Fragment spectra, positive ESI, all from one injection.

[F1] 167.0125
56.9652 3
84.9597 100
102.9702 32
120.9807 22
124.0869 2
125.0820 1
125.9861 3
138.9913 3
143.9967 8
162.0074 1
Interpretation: Likely inorganic or metal-containing ion. (p = 0.80). tR 450 s.

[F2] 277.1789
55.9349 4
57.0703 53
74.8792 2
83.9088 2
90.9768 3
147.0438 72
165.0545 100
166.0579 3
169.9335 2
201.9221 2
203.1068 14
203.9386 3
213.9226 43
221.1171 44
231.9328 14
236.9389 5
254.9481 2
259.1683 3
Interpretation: Tentatively 3,5-Di-tert-butyl-4-hydroxycinnamic acid, (E)-, CC(C)(C)c1cc(C=CC(=O)O)cc(C(C)(C)C)c1O (C17H24O3, [M+H]+). (p = 0.70). tR 449 s.
Ranked candidates for C17H24O3 [M+H]+: 3,5-Di-tert-butyl-4-hydroxycinnamic acid, (E)-, CC(C)(C)c1cc(C=CC(=O)O)cc(C(C)(C)C)c1O 0.70 | 6,8-ditert-butyl-2-hydroxy-2,3-dihydrochromen-4-one, CC(C)(C)c1cc2c(c(C(C)(C)C)c1)OC(O)CC2=O 0.04 | something else 0.26
Annotated peaks: 57.0703 C4H9+ | 147.0438 C9H7O2+ | 165.0545 C9H9O3+ | 203.1068 C13H15O2+ | 221.1171 C13H17O3+

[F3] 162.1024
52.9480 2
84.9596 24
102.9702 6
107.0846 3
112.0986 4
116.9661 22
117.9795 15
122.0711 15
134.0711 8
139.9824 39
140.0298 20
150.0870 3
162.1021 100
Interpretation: Likely inorganic or metal-containing ion. (p = 0.80). tR 432 s.

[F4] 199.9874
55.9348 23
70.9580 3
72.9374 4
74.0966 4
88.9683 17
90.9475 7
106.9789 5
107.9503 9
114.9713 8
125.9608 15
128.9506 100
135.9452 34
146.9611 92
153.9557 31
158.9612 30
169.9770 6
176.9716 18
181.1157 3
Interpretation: Likely inorganic or metal-containing ion. (p = 0.80). tR 441 s.

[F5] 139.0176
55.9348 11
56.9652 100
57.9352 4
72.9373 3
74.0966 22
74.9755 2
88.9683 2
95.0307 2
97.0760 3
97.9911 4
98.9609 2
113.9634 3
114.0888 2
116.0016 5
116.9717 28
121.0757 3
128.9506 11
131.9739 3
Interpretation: Likely inorganic or metal-containing ion. (p = 0.80). tR 445 s.

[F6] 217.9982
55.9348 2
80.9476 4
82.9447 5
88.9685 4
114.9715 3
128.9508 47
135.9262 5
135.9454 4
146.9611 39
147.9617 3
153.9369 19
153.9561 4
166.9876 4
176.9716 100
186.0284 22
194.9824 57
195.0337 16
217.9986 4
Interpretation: Likely inorganic or metal-containing ion. (p = 0.80). tR 446 s.

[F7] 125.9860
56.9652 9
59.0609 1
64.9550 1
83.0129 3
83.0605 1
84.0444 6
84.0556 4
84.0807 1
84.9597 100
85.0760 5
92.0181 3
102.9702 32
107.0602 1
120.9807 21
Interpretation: Reads as calcium adduct ion (CaC3H4NO2+). (p = 0.65). tR 446 s.

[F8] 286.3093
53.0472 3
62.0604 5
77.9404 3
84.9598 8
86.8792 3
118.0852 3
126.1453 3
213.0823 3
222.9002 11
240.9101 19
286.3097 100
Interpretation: Ion formula probably C18H40NO+. This scan alone may not settle the call. tR 436 s.

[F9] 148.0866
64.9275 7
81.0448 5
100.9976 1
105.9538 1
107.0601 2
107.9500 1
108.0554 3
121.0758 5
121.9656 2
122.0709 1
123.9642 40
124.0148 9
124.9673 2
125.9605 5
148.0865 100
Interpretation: Ion formula probably C8H10N3+. This scan alone may not settle the call. tR 436 s.

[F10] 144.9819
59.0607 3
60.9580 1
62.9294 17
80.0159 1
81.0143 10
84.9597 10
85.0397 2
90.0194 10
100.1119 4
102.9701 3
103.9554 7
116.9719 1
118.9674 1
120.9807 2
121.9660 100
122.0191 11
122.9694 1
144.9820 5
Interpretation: Likely inorganic or metal-containing ion. (p = 0.80). tR 444 s.

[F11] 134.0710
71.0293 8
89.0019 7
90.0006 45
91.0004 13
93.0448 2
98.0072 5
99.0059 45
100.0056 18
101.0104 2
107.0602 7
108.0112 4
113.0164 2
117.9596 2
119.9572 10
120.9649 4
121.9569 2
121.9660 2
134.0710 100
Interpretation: Ion formula probably C7H8N3+. This spectrum alone may not be enough to confirm it. tR 436 s.

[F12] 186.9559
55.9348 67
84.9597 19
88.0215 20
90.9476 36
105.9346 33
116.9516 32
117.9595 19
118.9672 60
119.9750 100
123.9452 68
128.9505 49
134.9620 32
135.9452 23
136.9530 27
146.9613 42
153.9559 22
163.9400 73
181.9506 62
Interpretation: Likely inorganic or metal-containing ion. (p = 0.80). tR 437 s.

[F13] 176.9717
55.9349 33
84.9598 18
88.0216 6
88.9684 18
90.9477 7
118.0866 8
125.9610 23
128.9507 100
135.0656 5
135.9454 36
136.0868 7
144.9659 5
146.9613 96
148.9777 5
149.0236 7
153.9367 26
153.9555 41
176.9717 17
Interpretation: Likely inorganic or metal-containing ion. (p = 0.80). tR 447 s.

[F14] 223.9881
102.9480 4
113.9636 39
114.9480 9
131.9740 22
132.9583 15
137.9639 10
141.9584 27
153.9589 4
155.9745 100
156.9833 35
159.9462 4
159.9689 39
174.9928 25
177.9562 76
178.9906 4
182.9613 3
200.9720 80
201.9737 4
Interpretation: Likely inorganic or metal-containing ion. (p = 0.80). tR 432 s.

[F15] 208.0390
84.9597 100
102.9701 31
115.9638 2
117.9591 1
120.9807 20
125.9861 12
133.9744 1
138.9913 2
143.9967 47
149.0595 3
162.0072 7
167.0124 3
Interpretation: Reads as calcium adduct ion (CaC7H10N3O2+). (p = 0.80). tR 440 s.

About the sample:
Sample origin: Homo sapiens
Instrument: Q Exactive
Run details: material: serum (NIST SRM 1950); dose: dilution factor 0.0625; extract: 80% ethanol; method: C18 Polar column, Q Exactive, LC-MS/MS
Data set: NIST 1950 Serum SRM serial dilution analyzed with Feature Based Molecular Networking
Keywords: Benchmark
MassIVE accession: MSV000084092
